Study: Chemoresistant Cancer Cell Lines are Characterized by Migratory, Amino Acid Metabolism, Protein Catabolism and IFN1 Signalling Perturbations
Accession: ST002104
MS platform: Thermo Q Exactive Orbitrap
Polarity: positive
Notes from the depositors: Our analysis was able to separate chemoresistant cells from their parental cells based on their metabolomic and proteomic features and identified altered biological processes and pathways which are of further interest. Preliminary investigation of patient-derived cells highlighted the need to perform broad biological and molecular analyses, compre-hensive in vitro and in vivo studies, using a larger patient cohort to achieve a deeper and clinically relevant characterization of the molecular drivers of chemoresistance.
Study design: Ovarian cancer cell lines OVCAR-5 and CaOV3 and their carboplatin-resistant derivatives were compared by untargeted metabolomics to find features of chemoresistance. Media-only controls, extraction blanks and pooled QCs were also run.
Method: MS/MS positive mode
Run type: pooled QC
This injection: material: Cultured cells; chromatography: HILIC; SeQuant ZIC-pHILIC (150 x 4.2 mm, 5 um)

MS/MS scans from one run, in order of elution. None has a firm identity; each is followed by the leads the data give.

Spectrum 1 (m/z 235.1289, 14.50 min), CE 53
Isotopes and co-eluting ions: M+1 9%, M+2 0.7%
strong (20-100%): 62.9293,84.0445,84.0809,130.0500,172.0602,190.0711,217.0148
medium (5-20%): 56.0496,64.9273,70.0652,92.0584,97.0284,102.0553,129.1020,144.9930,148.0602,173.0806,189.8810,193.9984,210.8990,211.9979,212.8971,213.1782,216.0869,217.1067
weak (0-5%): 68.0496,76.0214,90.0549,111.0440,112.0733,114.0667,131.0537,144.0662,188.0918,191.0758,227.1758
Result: Tentatively 2-(butanoylamino)pentanedioic acid, CCCC(=O)NC(CCC(=O)O)C(=O)O or a related isomer (C9H15NO5, [M+NH4]+). Likely class: Carboxylic acids and derivatives. Estimated probability 0.56.
Ranked candidates for C9H15NO5 [M+NH4]+: 2-(butanoylamino)pentanedioic acid, CCCC(=O)NC(CCC(=O)O)C(=O)O 47%; none of these 53%
Fragment ions: 56.0496 C3H6N+; 68.0496 C4H6N+; 70.0652 C4H8N+; 84.0445 C4H6NO+; 84.0809 C5H10N+; 97.0284 C5H5O2+; 102.0553 C4H8NO2+; 111.0440 C6H7O2+; 129.1020 C6H13N2O+; 130.0500 C5H8NO3+; 148.0602 C5H10NO4+; 172.0602 C7H10NO4+; 173.0806 C8H13O4+; 190.0711 C7H12NO5+

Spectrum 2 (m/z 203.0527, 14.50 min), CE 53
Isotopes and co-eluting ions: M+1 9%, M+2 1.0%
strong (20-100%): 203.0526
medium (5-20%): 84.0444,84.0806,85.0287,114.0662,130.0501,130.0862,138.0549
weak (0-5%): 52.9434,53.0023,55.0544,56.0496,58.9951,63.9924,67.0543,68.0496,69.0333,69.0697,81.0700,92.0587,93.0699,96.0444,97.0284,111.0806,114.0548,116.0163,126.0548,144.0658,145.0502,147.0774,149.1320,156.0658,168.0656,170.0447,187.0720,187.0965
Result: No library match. Formula: undetermined. Low-mass fragments fit 138.0549 C7H8NO2+, 130.0501 C5H8NO3+, 126.0548 C6H8NO2+, 96.0444 C5H6NO+, 84.0444 C4H6NO+, 68.0496 C4H6N+, 56.0496 C3H6N+. Often a marker: 84.0444 (glutamate or glutamine fragment); isomers are possible.

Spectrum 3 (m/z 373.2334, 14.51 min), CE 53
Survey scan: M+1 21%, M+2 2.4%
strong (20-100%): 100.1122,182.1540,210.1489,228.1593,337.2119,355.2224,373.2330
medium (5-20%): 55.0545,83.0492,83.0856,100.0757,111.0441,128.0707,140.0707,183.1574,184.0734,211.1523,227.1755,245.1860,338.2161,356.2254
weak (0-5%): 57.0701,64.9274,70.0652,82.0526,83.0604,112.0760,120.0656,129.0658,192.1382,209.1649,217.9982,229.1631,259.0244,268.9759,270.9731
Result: [M+H]+ of C18H32N2O6, probably O=C(O)CCCCC(=O)NCCCCCCNC(=O)CCCCC(=O)O. Estimated probability 0.76.
Ranked candidates for C18H32N2O6 [M+H]+: O=C(O)CCCCC(=O)NCCCCCCNC(=O)CCCCC(=O)O 76%; none of these 24%
Fragment ions: 55.0545 C4H7+; 70.0652 C4H8N+; 83.0492 C5H7O+; 83.0604 C4H7N2+; 83.0856 C6H11+; 100.0757 C5H10NO+; 100.1122 C6H14N+; 111.0441 C6H7O2+; 120.0656 C4H10NO3+; 128.0707 C6H10NO2+; 140.0707 C7H10NO2+; 182.1540 C11H20NO+; 210.1489 C12H20NO2+; 227.1755 C12H23N2O2+; 228.1593 C12H22NO3+; 245.1860 C12H25N2O3+; 337.2119 C18H29N2O4+; 355.2224 C18H31N2O5+; 373.2330 C18H33N2O6+ (precursor)

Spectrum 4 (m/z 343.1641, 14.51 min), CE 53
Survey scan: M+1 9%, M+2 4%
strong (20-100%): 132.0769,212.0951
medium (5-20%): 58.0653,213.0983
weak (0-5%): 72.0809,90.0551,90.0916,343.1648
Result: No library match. Formula: undetermined. Low-mass fragments fit 58.0653 C3H8N+.

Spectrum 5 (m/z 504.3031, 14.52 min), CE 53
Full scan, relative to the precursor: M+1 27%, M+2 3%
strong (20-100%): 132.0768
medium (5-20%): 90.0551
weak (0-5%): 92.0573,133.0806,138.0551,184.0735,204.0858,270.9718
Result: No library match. Formula: undetermined. Low-mass fragments fit 90.0551 C3H8NO2+.

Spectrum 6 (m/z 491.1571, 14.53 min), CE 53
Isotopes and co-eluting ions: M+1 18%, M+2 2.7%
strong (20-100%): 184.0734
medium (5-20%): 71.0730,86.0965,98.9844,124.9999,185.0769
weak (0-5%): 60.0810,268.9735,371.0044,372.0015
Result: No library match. Formula candidates: C20H28N4NaO7S+ (score 0.09, explains 85%). Low-mass fragments fit 86.0965 C5H12N+.

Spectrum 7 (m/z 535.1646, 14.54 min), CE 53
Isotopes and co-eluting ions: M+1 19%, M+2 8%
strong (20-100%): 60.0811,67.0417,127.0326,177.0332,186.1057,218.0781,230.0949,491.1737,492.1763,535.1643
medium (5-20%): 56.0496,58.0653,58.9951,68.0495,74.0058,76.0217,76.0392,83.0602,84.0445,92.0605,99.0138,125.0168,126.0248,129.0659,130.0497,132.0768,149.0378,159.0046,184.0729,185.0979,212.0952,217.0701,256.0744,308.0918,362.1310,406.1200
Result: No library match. Formula candidates: C27H27N4O6S+ (score 0.12, explains 85%). Low-mass fragments fit 130.0497 C5H8NO3+, 129.0659 C5H9N2O2+, 84.0445 C4H6NO+, 83.0602 C4H7N2+, 76.0392 C2H6NO2+, 68.0495 C4H6N+, 60.0811 C3H10N+, 58.0653 C3H8N+, 56.0496 C3H6N+.

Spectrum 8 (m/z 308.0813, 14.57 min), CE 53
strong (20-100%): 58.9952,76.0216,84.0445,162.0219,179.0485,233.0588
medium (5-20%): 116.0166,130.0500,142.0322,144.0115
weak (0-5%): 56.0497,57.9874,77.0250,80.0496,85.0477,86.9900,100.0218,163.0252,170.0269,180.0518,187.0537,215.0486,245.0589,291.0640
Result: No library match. Formula: undetermined. Low-mass fragments fit 130.0500 C5H8NO3+, 84.0445 C4H6NO+. Often a marker: 84.0445 (glutamate or glutamine fragment); isomers are possible. The spectrum may be mixed.
